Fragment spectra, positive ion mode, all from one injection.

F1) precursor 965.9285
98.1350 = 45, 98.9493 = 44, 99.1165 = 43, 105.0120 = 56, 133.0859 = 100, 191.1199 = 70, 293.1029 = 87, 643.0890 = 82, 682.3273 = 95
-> Ion formula probably C61H122NO6+. What was isolated is the M+1 isotope of that ion. The spectrum may be mixed. Elutes at 884 s. Collision energy 35.

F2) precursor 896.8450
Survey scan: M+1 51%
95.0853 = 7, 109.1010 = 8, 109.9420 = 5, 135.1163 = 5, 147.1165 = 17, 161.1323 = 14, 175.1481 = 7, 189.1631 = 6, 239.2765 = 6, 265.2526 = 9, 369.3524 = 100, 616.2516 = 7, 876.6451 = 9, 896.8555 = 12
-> Fragments with one fitting formula: 161.1323 C12H17+, 147.1165 C11H15+, 135.1163 C10H15+, 109.1010 C8H13+, 95.0853 C7H11+. Elutes at 888 s. Collision energy 35.

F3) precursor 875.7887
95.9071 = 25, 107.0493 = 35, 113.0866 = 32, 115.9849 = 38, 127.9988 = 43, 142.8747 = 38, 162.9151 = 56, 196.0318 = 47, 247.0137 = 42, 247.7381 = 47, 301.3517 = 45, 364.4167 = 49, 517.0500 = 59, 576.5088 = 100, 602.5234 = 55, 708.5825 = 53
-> Ion formula probably C55H104NO6+. What was isolated is the M+1 isotope of that ion. Elutes at 896 s. Collision energy 35.

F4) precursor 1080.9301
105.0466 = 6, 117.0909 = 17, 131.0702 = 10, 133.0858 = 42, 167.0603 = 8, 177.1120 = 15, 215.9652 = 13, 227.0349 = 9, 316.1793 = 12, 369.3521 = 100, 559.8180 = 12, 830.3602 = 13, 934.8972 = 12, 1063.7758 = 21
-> Fragments with one fitting formula: 131.0702 C6H11O3+, 117.0909 C6H13O2+. The spectrum may be mixed. Elutes at 884 s. Collision energy 35.

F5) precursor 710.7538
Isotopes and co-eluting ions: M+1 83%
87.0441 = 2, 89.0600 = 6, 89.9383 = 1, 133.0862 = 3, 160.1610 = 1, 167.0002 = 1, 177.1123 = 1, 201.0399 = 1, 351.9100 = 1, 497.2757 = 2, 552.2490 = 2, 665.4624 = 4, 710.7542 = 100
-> Fragments with one fitting formula: 89.0600 C4H9O2+, 87.0441 C4H7O2+. Elutes at 899 s. Collision energy 35.

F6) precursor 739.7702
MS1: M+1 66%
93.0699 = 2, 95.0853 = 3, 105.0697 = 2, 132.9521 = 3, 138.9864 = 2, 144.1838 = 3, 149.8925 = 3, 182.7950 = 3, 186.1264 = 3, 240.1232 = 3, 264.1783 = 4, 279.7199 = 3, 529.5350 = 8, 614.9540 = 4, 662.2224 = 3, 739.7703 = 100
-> Fragments with one fitting formula: 105.0697 C8H9+, 95.0853 C7H11+, 93.0699 C7H9+. Elutes at 880 s. Collision energy 35.

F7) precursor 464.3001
71.0854 = 49 (C5H11+), 85.1011 = 40 (C6H13+), 89.0597 = 32, 133.0859 = 22, 149.0232 = 100 (C8H5O3+), 152.8935 = 12, 164.0222 = 12, 190.0839 = 12, 191.1396 = 12, 223.2402 = 15, 371.2599 = 13, 380.8480 = 14, 447.4061 = 26
-> Ion formula probably C26H42NO6+. Elutes at 898 s. Collision energy 35.

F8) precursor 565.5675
89.0597 = 35, 185.9713 = 24, 218.0569 = 25, 270.7843 = 27, 282.2794 = 55 (C18H36NO+), 307.2010 = 29, 309.3262 = 26 (C20H41N2+), 310.3104 = 100 (C20H40NO+), 338.7593 = 22, 394.2477 = 25, 565.5635 = 66 (precursor)
-> Ion formula probably C36H73N2O2+. Elutes at 898 s. Collision energy 35.
Possible structures for C36H72N2O2 [M+H]+ (probability): 0.22 N-[2-(hexadecanoylamino)ethyl]octadecanamide, CCCCCCCCCCCCCCCCCC(=O)NCCNC(=O)CCCCCCCCCCCCCCC | 0.10 N-[4-(hexadecanoylamino)butyl]hexadecanamide, CCCCCCCCCCCCCCCC(=O)NCCCCNC(=O)CCCCCCCCCCCCCCC | 0.03 2-[2-(hexadecanoylamino)ethyl]octadecanamide, CCCCCCCCCCCCCCCCC(CCNC(=O)CCCCCCCCCCCCCCC)C(N)=O | 0.65 something else

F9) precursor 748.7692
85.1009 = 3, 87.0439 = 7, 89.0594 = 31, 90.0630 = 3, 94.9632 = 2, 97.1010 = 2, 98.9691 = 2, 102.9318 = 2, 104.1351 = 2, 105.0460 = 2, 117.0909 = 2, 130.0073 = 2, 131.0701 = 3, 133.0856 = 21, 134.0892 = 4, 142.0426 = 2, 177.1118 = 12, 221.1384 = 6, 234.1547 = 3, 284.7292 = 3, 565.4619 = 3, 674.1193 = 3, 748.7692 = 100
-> Fragments with one fitting formula: 131.0701 C6H11O3+, 117.0909 C6H13O2+, 97.1010 C7H13+, 89.0594 C4H9O2+, 87.0439 C4H7O2+, 85.1009 C6H13+. The spectrum may be mixed. Elutes at 887 s. Collision energy 35.

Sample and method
Organism: Homo sapiens
Mass spectrometer: Obitrap ID-X Tribrid
Material: tibial bone
Method: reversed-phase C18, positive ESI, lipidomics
Clinical group: deceased body donor
Time: 834 days post-mortem
Decomposition stage: Skeletonised
Project: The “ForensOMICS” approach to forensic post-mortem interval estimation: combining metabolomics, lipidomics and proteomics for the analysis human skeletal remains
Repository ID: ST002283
